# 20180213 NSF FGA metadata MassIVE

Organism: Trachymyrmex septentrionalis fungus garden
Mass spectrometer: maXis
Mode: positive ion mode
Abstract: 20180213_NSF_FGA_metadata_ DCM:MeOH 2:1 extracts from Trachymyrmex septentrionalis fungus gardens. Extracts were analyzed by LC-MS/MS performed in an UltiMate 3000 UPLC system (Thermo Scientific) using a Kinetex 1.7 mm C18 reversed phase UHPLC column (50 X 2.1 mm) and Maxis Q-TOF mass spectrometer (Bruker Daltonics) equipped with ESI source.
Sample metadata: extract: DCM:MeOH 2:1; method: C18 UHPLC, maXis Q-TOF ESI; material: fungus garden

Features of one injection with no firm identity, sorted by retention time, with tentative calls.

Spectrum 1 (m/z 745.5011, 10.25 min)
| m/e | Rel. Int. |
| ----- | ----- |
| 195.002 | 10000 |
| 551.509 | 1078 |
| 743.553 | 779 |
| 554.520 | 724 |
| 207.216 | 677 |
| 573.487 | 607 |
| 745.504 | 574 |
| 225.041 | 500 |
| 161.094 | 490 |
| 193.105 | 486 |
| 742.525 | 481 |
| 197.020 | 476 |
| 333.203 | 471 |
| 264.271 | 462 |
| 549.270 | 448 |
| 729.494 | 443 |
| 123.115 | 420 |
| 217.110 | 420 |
Likely formula C38H75O10P ([M+Na]+, ion C38H75NaO10P+). (p = 0.78).
Annotated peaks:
161.094 = C9H14NaO+
193.105 = C8H17O5+
195.002 = C3H9NaO6P+
225.041 = C10H9O6+
745.504 = C38H75NaO10P+ precursor

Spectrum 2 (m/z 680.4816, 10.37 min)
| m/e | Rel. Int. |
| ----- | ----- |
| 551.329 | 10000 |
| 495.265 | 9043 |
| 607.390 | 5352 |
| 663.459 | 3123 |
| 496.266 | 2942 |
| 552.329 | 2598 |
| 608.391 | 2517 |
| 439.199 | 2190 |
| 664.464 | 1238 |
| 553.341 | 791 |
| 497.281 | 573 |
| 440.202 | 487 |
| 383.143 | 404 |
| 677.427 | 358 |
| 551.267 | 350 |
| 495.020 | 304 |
[M+NH4]+ of C42H63O4P, probably Tris(2,4-di-tert-butylphenyl)phosphate, CC(C)(C)c1ccc(OP(=O)(Oc2ccc(C(C)(C)C)cc2C(C)(C)C)Oc2ccc(C(C)(C)C)cc2C(C)(C)C)c(C(C)(C)C)c1. (p = 0.80).
Annotated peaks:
439.199 = C26H32O4P+
495.265 = C30H40O4P+
497.281 = C30H42O4P+
551.329 = C34H48O4P+
553.341 = C34H50O4P+
607.390 = C38H56O4P+ (loss of C4H11N)
Chance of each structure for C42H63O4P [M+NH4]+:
Tris(2,4-di-tert-butylphenyl)phosphate, CC(C)(C)c1ccc(OP(=O)(Oc2ccc(C(C)(C)C)cc2C(C)(C)C)Oc2ccc(C(C)(C)C)cc2C(C)(C)C)c(C(C)(C)C)c1: 0.80
something else: 0.20

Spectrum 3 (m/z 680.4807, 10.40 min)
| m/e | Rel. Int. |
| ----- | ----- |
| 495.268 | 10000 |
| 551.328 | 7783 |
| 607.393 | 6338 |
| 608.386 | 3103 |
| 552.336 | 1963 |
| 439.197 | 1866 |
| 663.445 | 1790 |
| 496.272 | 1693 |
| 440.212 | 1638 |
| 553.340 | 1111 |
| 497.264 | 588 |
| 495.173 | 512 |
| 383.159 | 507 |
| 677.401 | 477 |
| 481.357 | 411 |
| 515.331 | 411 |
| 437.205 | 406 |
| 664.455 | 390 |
Best ion formula, uncertain: C42H67NO4P+. (p = 0.86).
Annotated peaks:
495.268 = C30H40O4P+
515.331 = C31H48O4P+
551.328 = C34H48O4P+
553.340 = C34H50O4P+
607.393 = C38H56O4P+ (loss of C4H11N)
608.386 = C37H55NO4P+ (loss of C5H12)

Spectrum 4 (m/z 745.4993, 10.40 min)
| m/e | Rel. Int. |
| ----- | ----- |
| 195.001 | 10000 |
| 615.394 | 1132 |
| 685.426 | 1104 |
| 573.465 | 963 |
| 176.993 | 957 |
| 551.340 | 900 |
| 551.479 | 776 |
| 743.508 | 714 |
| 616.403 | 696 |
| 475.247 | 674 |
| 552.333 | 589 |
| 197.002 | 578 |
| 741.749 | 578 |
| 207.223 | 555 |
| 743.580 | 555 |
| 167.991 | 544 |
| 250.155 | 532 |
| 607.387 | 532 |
Best ion formula, uncertain: C38H75NaO10P+.
Annotated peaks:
176.993 = C3H7NaO5P+
195.001 = C3H9NaO6P+
615.394 = C31H61NaO8P+

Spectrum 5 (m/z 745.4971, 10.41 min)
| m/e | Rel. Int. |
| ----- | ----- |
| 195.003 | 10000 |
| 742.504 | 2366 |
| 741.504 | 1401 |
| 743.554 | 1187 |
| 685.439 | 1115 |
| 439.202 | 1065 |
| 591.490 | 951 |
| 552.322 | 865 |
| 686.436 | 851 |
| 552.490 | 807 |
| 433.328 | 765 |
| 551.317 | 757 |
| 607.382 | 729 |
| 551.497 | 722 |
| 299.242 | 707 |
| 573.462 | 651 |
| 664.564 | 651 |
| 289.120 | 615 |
Best ion formula, uncertain: C38H75NaO10P+.
Annotated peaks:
195.003 = C3H9NaO6P+
433.328 = C25H46NaO4+
439.202 = C17H37NaO9P+
685.439 = C35H67NaO9P+ (loss of C3H8O)

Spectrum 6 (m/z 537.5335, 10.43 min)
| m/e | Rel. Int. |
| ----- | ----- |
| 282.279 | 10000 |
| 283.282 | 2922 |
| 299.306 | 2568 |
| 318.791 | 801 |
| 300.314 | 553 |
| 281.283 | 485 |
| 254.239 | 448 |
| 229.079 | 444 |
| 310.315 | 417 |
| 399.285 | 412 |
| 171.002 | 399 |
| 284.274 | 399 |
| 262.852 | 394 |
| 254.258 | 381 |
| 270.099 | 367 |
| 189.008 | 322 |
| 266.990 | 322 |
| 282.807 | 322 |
Likely formula C34H68N2O2 ([M+H]+, ion C34H69N2O2+). A better scan would help confirm this. (p = 0.93).
Annotated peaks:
281.283 = C19H37O+
282.279 = C18H36NO+
299.306 = C18H39N2O+
Chance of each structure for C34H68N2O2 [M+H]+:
N-[2-(hexadecanoylamino)ethyl]hexadecanamide, CCCCCCCCCCCCCCCC(=O)NCCNC(=O)CCCCCCCCCCCCCCC: 0.45
something else: 0.55

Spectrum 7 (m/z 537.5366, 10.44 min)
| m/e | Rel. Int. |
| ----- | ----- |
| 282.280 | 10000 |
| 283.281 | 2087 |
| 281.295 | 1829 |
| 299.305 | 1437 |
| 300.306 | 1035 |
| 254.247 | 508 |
[M+H]+ of C34H68N2O2; a weak lead is N-[2-(hexadecanoylamino)ethyl]hexadecanamide, CCCCCCCCCCCCCCCC(=O)NCCNC(=O)CCCCCCCCCCCCCCC or something close to it. (p = 0.67).
Annotated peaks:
254.247 = C16H32NO+
281.295 = C18H37N2+
282.280 = C18H36NO+
299.305 = C18H39N2O+
Chance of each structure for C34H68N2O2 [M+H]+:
N-[2-(hexadecanoylamino)ethyl]hexadecanamide, CCCCCCCCCCCCCCCC(=O)NCCNC(=O)CCCCCCCCCCCCCCC: 0.67
something else: 0.33

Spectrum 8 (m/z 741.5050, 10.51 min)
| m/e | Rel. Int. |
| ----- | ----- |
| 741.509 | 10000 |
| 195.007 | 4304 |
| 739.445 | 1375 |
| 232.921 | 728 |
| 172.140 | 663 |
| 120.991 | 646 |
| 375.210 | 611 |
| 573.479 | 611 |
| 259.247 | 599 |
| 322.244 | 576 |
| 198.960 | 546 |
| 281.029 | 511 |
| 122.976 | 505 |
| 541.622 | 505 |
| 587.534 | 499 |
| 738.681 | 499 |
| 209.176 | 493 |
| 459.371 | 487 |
Best ion formula, uncertain: C39H75NaO9P+.

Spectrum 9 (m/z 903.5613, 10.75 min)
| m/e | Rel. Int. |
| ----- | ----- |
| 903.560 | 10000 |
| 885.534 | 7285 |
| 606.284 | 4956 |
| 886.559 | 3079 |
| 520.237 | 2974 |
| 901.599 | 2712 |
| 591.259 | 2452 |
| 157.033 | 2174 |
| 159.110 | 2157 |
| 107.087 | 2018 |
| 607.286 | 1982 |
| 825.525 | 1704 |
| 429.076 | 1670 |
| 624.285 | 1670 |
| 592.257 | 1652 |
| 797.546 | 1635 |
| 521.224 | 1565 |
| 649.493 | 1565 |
Best ion formula, uncertain: C55H75N4O7+. The call may need more than this one scan. (p = 0.56).
Annotated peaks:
157.033 = C3H9O7+
521.224 = C29H33N2O7+
591.259 = C35H35N4O5+
606.284 = C38H40NO6+
825.525 = C53H69N4O4+ (loss of C2H6O3)
903.560 = C55H75N4O7+ precursor

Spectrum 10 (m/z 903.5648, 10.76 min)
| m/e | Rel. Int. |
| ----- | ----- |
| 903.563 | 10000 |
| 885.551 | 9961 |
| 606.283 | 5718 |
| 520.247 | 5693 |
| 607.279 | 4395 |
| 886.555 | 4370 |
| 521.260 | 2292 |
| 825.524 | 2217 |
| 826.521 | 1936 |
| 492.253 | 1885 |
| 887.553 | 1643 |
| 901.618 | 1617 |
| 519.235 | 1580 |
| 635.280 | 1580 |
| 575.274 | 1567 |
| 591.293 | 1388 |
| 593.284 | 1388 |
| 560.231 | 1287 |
Best ion formula, uncertain: C55H75N4O7+. The call may need more than this one scan. (p = 0.53).
Annotated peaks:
492.253 = C33H34NO3+
521.260 = C30H37N2O6+
591.293 = C36H39N4O4+
593.284 = C38H41O6+
606.283 = C38H40NO6+
607.279 = C37H39N2O6+
635.280 = C37H39N4O6+
885.551 = C55H73N4O6+ (loss of H2O)
903.563 = C55H75N4O7+ precursor

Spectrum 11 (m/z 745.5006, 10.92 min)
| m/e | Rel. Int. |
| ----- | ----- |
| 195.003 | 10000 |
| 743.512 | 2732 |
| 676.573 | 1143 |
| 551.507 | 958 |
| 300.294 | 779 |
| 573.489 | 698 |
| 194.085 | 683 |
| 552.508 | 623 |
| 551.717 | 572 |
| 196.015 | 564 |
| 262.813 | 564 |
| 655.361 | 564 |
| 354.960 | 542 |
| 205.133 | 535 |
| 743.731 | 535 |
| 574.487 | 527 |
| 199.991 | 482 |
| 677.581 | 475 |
Best ion formula, uncertain: C38H75NaO10P+.
Annotated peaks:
195.003 = C3H9NaO6P+
551.507 = C35H67O4+
573.489 = C37H65O4+

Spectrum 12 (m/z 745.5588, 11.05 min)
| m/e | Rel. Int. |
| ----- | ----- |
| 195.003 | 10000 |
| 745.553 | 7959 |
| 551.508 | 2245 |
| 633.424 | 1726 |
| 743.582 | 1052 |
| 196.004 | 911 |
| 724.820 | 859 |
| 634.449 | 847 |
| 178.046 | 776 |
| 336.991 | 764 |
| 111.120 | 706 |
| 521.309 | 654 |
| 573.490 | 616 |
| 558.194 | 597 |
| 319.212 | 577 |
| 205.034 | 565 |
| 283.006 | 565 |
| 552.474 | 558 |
Best ion formula, uncertain: C45H77O8+. A better scan would help confirm this. Much of the strong signal is not assigned to this ion.

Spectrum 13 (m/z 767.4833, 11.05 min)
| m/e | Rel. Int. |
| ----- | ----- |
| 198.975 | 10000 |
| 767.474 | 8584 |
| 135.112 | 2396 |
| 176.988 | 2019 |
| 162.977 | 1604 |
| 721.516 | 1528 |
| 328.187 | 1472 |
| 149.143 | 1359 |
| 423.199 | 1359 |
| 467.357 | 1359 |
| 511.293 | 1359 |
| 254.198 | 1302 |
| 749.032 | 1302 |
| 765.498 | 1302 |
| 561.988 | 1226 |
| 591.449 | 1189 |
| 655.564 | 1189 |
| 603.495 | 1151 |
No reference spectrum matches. No confident formula. Mass differences fit C6H8O6 to 591.449. By mass alone: 135.112 C5H15N2O2+.

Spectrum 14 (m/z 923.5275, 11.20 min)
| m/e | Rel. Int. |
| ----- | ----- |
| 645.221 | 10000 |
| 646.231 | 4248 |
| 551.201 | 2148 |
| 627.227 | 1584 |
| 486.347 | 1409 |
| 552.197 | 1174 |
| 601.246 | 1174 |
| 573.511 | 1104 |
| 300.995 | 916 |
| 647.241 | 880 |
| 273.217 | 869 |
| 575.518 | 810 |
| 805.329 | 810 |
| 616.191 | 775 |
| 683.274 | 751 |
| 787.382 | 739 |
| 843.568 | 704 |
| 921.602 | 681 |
Best ion formula, uncertain: C55H72N4NaO7+. Much of the strong signal is not assigned to this ion.

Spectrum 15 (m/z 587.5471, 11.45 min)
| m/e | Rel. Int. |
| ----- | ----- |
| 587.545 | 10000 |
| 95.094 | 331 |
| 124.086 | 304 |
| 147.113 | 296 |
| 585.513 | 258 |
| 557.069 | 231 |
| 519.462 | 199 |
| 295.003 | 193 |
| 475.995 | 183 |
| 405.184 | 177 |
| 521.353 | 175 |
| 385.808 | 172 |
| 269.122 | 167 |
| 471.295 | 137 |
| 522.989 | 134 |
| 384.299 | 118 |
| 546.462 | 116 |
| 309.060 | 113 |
Ion formula C36H72N2NaO2+; adduct and structure open. Another ion of the same compound would help confirm this.

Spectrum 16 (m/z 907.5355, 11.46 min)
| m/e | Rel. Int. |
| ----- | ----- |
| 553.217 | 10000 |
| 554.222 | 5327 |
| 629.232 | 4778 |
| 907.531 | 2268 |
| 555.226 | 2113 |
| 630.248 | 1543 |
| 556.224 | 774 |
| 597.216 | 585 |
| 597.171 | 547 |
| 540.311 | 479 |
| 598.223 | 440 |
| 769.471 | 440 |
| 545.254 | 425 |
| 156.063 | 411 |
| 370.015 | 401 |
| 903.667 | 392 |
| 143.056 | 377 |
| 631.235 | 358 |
Best ion formula, uncertain: C55H72N4NaO6+. (p = 0.72).
Annotated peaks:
156.063 = C5H11NNaO3+
554.222 = C30H33N3NaO6+
597.171 = C33H26N4NaO6+
629.232 = C35H34N4NaO6+
907.531 = C55H72N4NaO6+ precursor
Chance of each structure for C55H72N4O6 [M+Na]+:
Pheophytin-b, C=Cc1c(C)c2cc3nc(c4c5[nH]c(cc6nc(cc1[nH]2)C(C=O)=C6CC)c(C)c5C(=O)C4C(=O)OC)C(CCC(=O)OCC=C(C)CCCC(C)CCCC(C)CCCC(C)C)C3C: 0.23
C=CC1=C(C)C2=NC1=CC1=NC(=CC3=NC4=C(C5=NC(=C2)C(C)C5CC(O)C(=O)OCC=C(C)CCCC(C)CCCC(C)CCCC(C)C)C(C(=O)OC)C(=O)C4=C3C)C(CC)=C1C: 0.04
something else: 0.73

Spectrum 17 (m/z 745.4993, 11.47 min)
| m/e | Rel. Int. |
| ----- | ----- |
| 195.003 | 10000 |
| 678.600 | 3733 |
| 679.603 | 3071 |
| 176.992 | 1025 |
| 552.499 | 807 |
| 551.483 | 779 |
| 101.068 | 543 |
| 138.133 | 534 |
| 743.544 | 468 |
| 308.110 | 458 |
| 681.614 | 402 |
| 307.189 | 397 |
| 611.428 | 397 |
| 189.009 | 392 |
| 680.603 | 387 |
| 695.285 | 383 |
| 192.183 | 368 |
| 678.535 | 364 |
Best ion formula, uncertain: C38H75NaO10P+.
Annotated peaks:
176.992 = C3H7NaO5P+

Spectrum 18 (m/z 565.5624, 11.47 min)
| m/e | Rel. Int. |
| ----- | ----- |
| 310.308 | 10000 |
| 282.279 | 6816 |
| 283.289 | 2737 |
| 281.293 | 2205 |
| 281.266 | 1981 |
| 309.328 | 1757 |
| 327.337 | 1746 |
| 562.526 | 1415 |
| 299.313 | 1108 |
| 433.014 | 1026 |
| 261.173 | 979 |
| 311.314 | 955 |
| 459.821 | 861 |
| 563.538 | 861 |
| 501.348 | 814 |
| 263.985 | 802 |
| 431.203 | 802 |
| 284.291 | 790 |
[M+H]+ of C36H72N2O2; a weak lead is N-[2-(hexadecanoylamino)ethyl]octadecanamide, CCCCCCCCCCCCCCCCCC(=O)NCCNC(=O)CCCCCCCCCCCCCCC or something close to it. A better scan would help confirm this. (p = 0.69).
Annotated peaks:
281.293 = C18H37N2+
282.279 = C18H36NO+
309.328 = C20H41N2+
310.308 = C20H40NO+
327.337 = C20H43N2O+
Chance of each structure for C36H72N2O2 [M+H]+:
N-[2-(hexadecanoylamino)ethyl]octadecanamide, CCCCCCCCCCCCCCCCCC(=O)NCCNC(=O)CCCCCCCCCCCCCCC: 0.69
something else: 0.31

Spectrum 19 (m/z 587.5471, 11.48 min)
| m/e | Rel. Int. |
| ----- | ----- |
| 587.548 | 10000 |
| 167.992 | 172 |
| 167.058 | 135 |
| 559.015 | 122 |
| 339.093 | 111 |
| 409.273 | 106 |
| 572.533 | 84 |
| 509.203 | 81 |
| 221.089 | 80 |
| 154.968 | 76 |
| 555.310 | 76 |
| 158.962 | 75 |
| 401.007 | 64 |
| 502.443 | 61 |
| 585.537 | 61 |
Ion formula C36H72N2NaO2+; adduct and structure open. Another ion of the same compound would help confirm this.

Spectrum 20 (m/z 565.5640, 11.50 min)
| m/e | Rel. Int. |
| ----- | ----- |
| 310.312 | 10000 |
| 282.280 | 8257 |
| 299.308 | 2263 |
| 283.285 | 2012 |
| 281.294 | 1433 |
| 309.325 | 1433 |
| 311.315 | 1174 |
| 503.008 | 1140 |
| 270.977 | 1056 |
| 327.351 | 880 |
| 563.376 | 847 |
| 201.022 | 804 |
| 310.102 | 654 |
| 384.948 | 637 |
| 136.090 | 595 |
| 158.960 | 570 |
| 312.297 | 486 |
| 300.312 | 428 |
[M+H]+ of C36H72N2O2; probably N-[2-(hexadecanoylamino)ethyl]octadecanamide, CCCCCCCCCCCCCCCCCC(=O)NCCNC(=O)CCCCCCCCCCCCCCC or a near isomer. (p = 0.71).
Annotated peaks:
281.294 = C18H37N2+
282.280 = C18H36NO+
309.325 = C20H41N2+
310.312 = C20H40NO+
Chance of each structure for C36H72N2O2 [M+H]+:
N-[2-(hexadecanoylamino)ethyl]octadecanamide, CCCCCCCCCCCCCCCCCC(=O)NCCNC(=O)CCCCCCCCCCCCCCC: 0.71
something else: 0.29

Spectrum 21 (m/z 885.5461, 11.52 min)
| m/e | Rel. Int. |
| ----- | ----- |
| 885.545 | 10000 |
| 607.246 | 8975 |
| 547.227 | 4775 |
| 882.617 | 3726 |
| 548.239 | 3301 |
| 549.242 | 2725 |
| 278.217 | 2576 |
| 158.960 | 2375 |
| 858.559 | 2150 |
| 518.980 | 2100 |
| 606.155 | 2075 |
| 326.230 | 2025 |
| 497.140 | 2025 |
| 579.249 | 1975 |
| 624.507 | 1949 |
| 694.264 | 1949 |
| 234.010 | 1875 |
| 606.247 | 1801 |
Best ion formula, uncertain: C55H73N4O6+. A better scan would help confirm this.

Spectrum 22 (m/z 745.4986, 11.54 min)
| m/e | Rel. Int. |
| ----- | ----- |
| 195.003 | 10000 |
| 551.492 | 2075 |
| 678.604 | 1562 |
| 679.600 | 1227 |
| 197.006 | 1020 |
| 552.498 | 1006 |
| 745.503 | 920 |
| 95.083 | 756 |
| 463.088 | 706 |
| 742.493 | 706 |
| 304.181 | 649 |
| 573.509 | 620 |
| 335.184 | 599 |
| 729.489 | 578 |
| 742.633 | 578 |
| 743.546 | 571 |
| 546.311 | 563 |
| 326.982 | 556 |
Best ion formula, uncertain: C38H75NaO10P+.

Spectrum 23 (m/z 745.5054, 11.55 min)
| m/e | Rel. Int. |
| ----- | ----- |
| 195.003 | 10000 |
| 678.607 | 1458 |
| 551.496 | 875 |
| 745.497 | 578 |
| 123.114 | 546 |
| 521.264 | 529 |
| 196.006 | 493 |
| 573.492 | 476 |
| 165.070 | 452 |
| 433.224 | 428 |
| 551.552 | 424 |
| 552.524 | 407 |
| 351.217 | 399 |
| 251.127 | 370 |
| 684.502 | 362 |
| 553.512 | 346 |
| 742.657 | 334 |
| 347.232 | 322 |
Best ion formula, uncertain: C40H74O10P+. Another ion of the same compound would help confirm this. Much of the strong signal is not assigned to this ion.

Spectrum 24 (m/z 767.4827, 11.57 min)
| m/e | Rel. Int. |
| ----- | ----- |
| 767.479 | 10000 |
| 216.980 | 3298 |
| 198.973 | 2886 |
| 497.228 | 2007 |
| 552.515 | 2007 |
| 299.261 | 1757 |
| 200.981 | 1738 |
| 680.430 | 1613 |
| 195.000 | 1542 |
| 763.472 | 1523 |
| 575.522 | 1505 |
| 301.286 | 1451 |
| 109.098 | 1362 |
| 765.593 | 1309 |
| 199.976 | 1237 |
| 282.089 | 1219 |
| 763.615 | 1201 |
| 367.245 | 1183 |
Best ion formula, uncertain: C40H73NaO10P+.

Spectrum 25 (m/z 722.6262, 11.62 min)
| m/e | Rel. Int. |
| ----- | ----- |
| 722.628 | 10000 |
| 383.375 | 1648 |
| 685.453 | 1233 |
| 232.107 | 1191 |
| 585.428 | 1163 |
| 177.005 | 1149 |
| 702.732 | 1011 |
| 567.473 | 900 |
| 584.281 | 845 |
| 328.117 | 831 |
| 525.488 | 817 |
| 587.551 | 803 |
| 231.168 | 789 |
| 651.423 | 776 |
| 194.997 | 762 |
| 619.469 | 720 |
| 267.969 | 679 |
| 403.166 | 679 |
Best ion formula, uncertain: C42H85NNaO6+. Another ion of the same compound would help confirm this.
